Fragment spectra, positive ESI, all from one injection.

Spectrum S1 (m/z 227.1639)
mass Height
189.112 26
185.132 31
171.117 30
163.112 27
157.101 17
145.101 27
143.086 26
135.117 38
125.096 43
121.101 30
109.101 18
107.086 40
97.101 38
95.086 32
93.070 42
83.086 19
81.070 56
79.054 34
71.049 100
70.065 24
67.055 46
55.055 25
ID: By mass alone: 135.117 C10H15+, 125.096 C8H13O+, 121.101 C9H13+, 109.101 C8H13+, 107.086 C8H11+, 97.101 C7H13+, 95.086 C7H11+, 93.070 C7H9+, 83.086 C6H11+, 81.070 C6H9+, 79.054 C6H7+, 71.049 C4H7O+, 67.055 C5H7+, 55.055 C4H7+. Eluted at 294 s.

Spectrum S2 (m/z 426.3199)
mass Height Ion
426.322 20 precursor
394.296 27 C23H40NO4+
299.146 15
293.210 34 C18H29O3+
283.191 31 C16H27O4+
226.180 60 C13H24NO2+
207.174 13 C14H23O+
203.143 14 C14H19O+
199.148 14 C15H19+
189.163 14 C14H21+
135.117 17 C10H15+
132.102 21
130.086 16
126.091 100
121.101 16 C9H13+
109.101 18 C8H13+
107.085 16 C8H11+
95.086 27 C7H11+
86.096 33
84.081 31
81.070 21 C6H9+
69.070 13 C5H9+
ID: Ion formula probably C24H44NO5+. A better scan would help confirm this. Eluted at 296 s.

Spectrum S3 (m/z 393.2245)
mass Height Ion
393.225 100 precursor
352.188 6
351.183 11
348.290 3
333.207 2 C20H29O4+
333.173 10
187.149 8 C14H19+
185.131 2
175.148 3 C13H19+
173.132 2 C13H17+
131.085 2 C10H11+
127.112 2 C8H15O+
121.101 3 C9H13+
119.085 2 C9H11+
109.101 8 C8H13+
107.085 6 C8H11+
96.044 12
95.085 3 C7H11+
93.070 2 C7H9+
81.070 3 C6H9+
79.054 2 C6H7+
67.054 4 C5H7+
ID: Ion formula probably C20H34NaO6+. This ion alone may not settle the call. Eluted at 297 s.

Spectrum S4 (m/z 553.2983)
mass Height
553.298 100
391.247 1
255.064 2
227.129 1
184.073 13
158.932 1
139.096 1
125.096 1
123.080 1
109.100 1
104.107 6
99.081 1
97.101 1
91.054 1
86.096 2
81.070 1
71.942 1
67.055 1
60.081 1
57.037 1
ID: By mass alone: 123.080 C8H11O+, 109.100 C8H13+, 104.107 C5H14NO+, 99.081 C6H11O+, 97.101 C7H13+, 91.054 C7H7+, 86.096 C5H12N+, 81.070 C6H9+, 67.055 C5H7+, 60.081 C3H10N+. Eluted at 297 s.

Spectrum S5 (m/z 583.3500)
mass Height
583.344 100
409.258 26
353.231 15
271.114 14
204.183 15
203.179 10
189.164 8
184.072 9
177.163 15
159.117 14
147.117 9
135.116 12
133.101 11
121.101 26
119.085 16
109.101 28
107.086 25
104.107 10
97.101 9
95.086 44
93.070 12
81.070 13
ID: By mass alone: 159.117 C12H15+, 147.117 C11H15+, 135.116 C10H15+, 133.101 C10H13+, 121.101 C9H13+, 119.085 C9H11+, 109.101 C8H13+, 107.086 C8H11+, 104.107 C5H14NO+, 97.101 C7H13+, 95.086 C7H11+, 93.070 C7H9+, 81.070 C6H9+. Eluted at 298 s.

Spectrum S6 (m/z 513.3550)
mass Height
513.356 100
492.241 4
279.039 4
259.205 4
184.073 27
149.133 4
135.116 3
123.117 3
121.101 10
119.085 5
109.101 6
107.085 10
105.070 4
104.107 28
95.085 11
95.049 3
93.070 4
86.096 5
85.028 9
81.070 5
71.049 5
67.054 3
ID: By mass alone: 149.133 C11H17+, 135.116 C10H15+, 123.117 C9H15+, 121.101 C9H13+, 119.085 C9H11+, 109.101 C8H13+, 107.085 C8H11+, 105.070 C8H9+, 104.107 C5H14NO+, 95.085 C7H11+, 95.049 C6H7O+, 93.070 C7H9+, 86.096 C5H12N+, 85.028 C4H5O2+, 81.070 C6H9+, 71.049 C4H7O+, 67.054 C5H7+. Eluted at 298 s.

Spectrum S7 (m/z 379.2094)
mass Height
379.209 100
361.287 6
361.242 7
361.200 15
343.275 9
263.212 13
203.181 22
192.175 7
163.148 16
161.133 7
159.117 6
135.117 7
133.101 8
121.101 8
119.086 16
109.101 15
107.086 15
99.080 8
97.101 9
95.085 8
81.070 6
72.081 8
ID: Losses from the precursor: H2O to 361.200. By mass alone: 163.148 C12H19+, 159.117 C12H15+, 135.117 C10H15+, 133.101 C10H13+, 121.101 C9H13+, 119.086 C9H11+, 109.101 C8H13+, 107.086 C8H11+, 99.080 C6H11O+, 97.101 C7H13+, 95.085 C7H11+, 81.070 C6H9+, 72.081 C4H10N+. Eluted at 298 s.

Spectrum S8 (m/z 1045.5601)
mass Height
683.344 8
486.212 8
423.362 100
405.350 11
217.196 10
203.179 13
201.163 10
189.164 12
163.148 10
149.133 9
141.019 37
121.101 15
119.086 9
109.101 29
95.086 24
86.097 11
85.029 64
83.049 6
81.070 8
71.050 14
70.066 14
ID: By mass alone: 163.148 C12H19+, 149.133 C11H17+, 141.019 C6H5O4+, 121.101 C9H13+, 119.086 C9H11+, 109.101 C8H13+, 95.086 C7H11+, 86.097 C5H12N+, 85.029 C4H5O2+, 83.049 C5H7O+, 81.070 C6H9+, 71.050 C4H7O+, 70.066 C4H8N+. Eluted at 299 s.

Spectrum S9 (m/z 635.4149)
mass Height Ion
441.372 22 C30H49O2+
423.362 45 C30H47O+
229.195 24 C17H25+
217.195 25 C16H25+
215.179 21 C16H23+
203.179 53 C15H23+
201.164 22 C15H21+
189.164 25 C14H21+
177.164 24 C13H21+
175.148 26 C13H19+
163.148 32 C12H19+
161.132 26 C12H17+
149.132 29 C11H17+
141.018 100 C6H5O4+
135.117 32 C10H15+
133.101 23 C10H13+
121.101 26 C9H13+
119.085 23 C9H11+
109.101 52 C8H13+
107.086 25 C8H11+
95.085 54 C7H11+
81.070 19 C6H9+
ID: Ion C36H59O9+, likely [M+H]+ of C36H58O9; structure open. Eluted at 300 s.
Candidates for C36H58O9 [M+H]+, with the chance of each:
- soyasapogenol B 3-O-beta-glucuronide, CC1(C)CC(O)C2(C)CCC3(C)C(=CCC4C5(C)CCC(OC6OC(C(=O)O)C(O)C(O)C6O)C(C)(CO)C5CCC43C)C2C1 0.17
- other 0.83

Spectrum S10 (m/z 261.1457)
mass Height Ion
261.146 100 precursor
243.211 53
203.179 12
187.149 10 C14H19+
173.133 12 C13H17+
161.132 10 C12H17+
159.117 14 C12H15+
149.132 17 C11H17+
145.101 16 C11H13+
135.117 16 C10H15+
133.101 20 C10H13+
131.085 11 C10H11+
121.101 22 C9H13+
119.085 15 C9H11+
109.101 13 C8H13+
107.086 23 C8H11+
105.070 12 C8H9+
95.085 24 C7H11+
93.070 25 C7H9+
81.070 22 C6H9+
79.054 14 C6H7+
67.055 15 C5H7+
ID: Ion formula probably C14H22NaO3+. Eluted at 300 s.

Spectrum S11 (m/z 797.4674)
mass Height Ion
441.372 36 C30H49O2+
423.362 56 C30H47O+
217.195 25 C16H25+
215.179 20 C16H23+
203.179 41 C15H23+
189.164 20 C14H21+
177.164 20 C13H21+
175.148 21 C13H19+
163.148 20 C12H19+
163.060 28 C6H11O5+
161.133 24 C12H17+
159.029 19 C6H7O5+
149.132 22 C11H17+
141.018 100 C6H5O4+
135.117 23 C10H15+
121.101 21 C9H13+
109.101 37 C8H13+
107.085 19 C8H11+
97.028 18 C5H5O2+
95.085 41 C7H11+
91.039 23 C3H7O3+
85.028 30 C4H5O2+
ID: [M+H]+ of C42H68O14; a weak lead is Soyasaponin III, CC1(C)CC(O)C2(C)CCC3(C)C(=CCC4C5(C)CCC(OC6OC(C(=O)O)C(O)C(O)C6OC6OC(CO)C(O)C(O)C6O)C(C)(CO)C5CCC43C)C2C1 or something close to it. Eluted at 300 s.
Candidates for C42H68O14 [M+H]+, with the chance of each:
- Soyasaponin III, CC1(C)CC(O)C2(C)CCC3(C)C(=CCC4C5(C)CCC(OC6OC(C(=O)O)C(O)C(O)C6OC6OC(CO)C(O)C(O)C6O)C(C)(CO)C5CCC43C)C2C1 0.29
- other 0.71

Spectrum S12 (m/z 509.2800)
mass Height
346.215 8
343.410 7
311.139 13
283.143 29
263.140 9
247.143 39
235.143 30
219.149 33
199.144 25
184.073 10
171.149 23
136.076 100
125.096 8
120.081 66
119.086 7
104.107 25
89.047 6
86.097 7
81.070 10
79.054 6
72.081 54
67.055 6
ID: By mass alone: 171.149 C9H19N2O+, 136.076 C8H10NO+, 125.096 C8H13O+, 120.081 C8H10N+, 119.086 C9H11+, 104.107 C5H14NO+, 86.097 C5H12N+, 81.070 C6H9+, 79.054 C6H7+, 72.081 C4H10N+, 67.055 C5H7+. Candidate ion formulas, none certain: C33H37N2O3+, score 0.25. Eluted at 302 s.

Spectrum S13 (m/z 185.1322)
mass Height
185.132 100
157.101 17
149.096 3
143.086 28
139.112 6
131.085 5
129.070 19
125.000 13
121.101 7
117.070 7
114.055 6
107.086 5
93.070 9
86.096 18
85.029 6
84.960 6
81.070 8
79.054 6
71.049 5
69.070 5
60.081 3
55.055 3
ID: Losses from the precursor: C2H4 to 157.101, C3H6 to 143.086, C4H8 to 129.070, C5H8 to 117.070. By mass alone: 157.101 C12H13+, 143.086 C11H11+, 131.085 C10H11+, 129.070 C10H9+, 117.070 C9H9+, 107.086 C8H11+, 93.070 C7H9+, 81.070 C6H9+, 79.054 C6H7+, 69.070 C5H9+, 55.055 C4H7+. Eluted at 302 s.

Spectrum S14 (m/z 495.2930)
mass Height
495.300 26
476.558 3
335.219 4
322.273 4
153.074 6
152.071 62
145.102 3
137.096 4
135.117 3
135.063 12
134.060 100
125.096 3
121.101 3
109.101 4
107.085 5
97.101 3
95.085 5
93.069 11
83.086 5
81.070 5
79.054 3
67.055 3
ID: By mass alone: 152.071 C8H10NO2+, 107.085 C8H11+, 95.085 C7H11+, 93.069 C7H9+. Eluted at 302 s.

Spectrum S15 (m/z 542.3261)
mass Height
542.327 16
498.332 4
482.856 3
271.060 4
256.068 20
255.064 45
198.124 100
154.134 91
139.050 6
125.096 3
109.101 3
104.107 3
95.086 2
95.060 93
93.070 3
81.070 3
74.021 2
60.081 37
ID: By mass alone: 154.134 C8H16N3+, 139.050 C6H7N2O2+, 95.060 C5H7N2+, 60.081 C3H10N+. Eluted at 303 s.

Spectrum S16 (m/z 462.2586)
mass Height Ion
462.255 14 precursor
404.183 3
403.185 43 C17H33NaO7P+
257.211 5 C15H29O3+
146.982 17 C2H5NaO4P+
145.101 4
143.086 3
133.102 3
120.080 4
105.070 3
104.107 100 C5H14NO+
97.101 3
95.086 5 C7H11+
93.070 3
86.096 16 C5H12N+
81.070 5 C6H9+
69.887 3
59.048 2
54.020 2
ID: Likely the lipid LPC 12:0 (C20H42NO7P, [M+Na]+). Eluted at 304 s.

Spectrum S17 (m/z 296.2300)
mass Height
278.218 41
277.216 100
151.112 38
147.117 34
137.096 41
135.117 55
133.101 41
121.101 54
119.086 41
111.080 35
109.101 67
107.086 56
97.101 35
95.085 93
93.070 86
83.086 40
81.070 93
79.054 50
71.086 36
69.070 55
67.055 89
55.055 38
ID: Ion formula C18H31O3+; adduct and structure open. What was isolated is the M+1 isotope of that ion. Eluted at 305 s.

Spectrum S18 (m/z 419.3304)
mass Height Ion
419.333 100 precursor
211.148 14 C16H19+
209.132 13 C16H17+
201.163 15 C15H21+
199.147 35 C15H19+
185.132 13 C14H17+
171.117 16 C13H15+
159.116 31 C12H15+
157.101 26 C12H13+
147.117 33 C11H15+
145.101 33 C11H13+
135.116 14 C10H15+
133.101 15 C10H13+
121.101 44 C9H13+
119.085 42 C9H11+
109.101 46 C8H13+
107.085 59 C8H11+
95.086 46 C7H11+
93.070 34 C7H9+
83.049 15 C5H7O+
81.070 52 C6H9+
69.070 14 C5H9+
ID: Ion formula probably C30H43O+. Eluted at 305 s.

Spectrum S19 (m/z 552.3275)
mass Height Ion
552.325 2 precursor
518.322 2
455.228 3
423.240 2
335.218 2
312.120 6 C11H23NO7P+
256.094 2
222.089 2
185.077 3
184.073 100 C5H15NO4P+
125.000 6 C2H6O4P+
109.101 1
104.107 70 C5H14NO+
95.085 1
86.096 13 C5H12N+
60.081 4
59.073 6
58.066 3
ID: A weak lead: LPC 18:2;O2, C26H50NO9P, [M+H]+. Eluted at 305 s.

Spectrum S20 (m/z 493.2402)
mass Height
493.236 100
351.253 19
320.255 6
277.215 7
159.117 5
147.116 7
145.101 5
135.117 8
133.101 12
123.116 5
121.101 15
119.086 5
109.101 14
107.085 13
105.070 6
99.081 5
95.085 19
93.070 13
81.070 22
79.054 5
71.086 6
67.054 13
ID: By mass alone: 159.117 C12H15+, 147.116 C11H15+, 145.101 C11H13+, 135.117 C10H15+, 133.101 C10H13+, 123.116 C9H15+, 121.101 C9H13+, 119.086 C9H11+, 109.101 C8H13+, 107.085 C8H11+, 105.070 C8H9+, 99.081 C6H11O+, 95.085 C7H11+, 93.070 C7H9+, 81.070 C6H9+, 79.054 C6H7+, 71.086 C5H11+, 67.054 C5H7+. Eluted at 306 s.

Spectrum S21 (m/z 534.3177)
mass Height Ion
534.319 5 precursor
516.305 2
475.243 5
185.077 1
184.073 100 C5H15NO4P+
146.982 1
125.000 7 C2H6O4P+
107.085 1
105.110 1
104.107 54 C5H14NO+
86.096 20 C5H12N+
60.081 5 C3H10N+
ID: Likely the lipid PC 18:2 (C26H48NO8P, [M+H]+). Eluted at 306 s.

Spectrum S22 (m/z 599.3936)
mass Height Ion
229.195 52 C17H25+
217.195 33 C16H25+
215.179 38 C16H23+
203.179 67 C15H23+
201.163 34 C15H21+
189.164 52 C14H21+
177.164 41 C13H21+
175.148 51 C13H19+
163.148 40 C12H19+
161.132 48 C12H17+
159.117 35 C12H15+
149.132 44 C11H17+
147.117 46 C11H15+
135.117 64 C10H15+
133.101 57 C10H13+
123.117 35 C9H15+
121.101 62 C9H13+
119.085 48 C9H11+
109.101 84 C8H13+
107.085 64 C8H11+
95.085 100 C7H11+
81.070 40 C6H9+
ID: [M+H-2H2O]+ of C36H58O9; a weak lead is soyasapogenol B 3-O-beta-glucuronide, CC1(C)CC(O)C2(C)CCC3(C)C(=CCC4C5(C)CCC(OC6OC(C(=O)O)C(O)C(O)C6O)C(C)(CO)C5CCC43C)C2C1 or something close to it. Eluted at 306 s.
Candidates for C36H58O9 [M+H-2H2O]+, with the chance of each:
- soyasapogenol B 3-O-beta-glucuronide, CC1(C)CC(O)C2(C)CCC3(C)C(=CCC4C5(C)CCC(OC6OC(C(=O)O)C(O)C(O)C6O)C(C)(CO)C5CCC43C)C2C1 0.24
- other 0.76

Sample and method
Source given for the study: C57BL/6N
MS platform: Q Exactive
Time: pre sleep deprivation
Latitude and longitude as deposited: 42.06 N, 87.67 W
Extract: methanol-water (1:1)
Method: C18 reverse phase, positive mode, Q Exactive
Material: control food
Title: ONR Primary - Stool
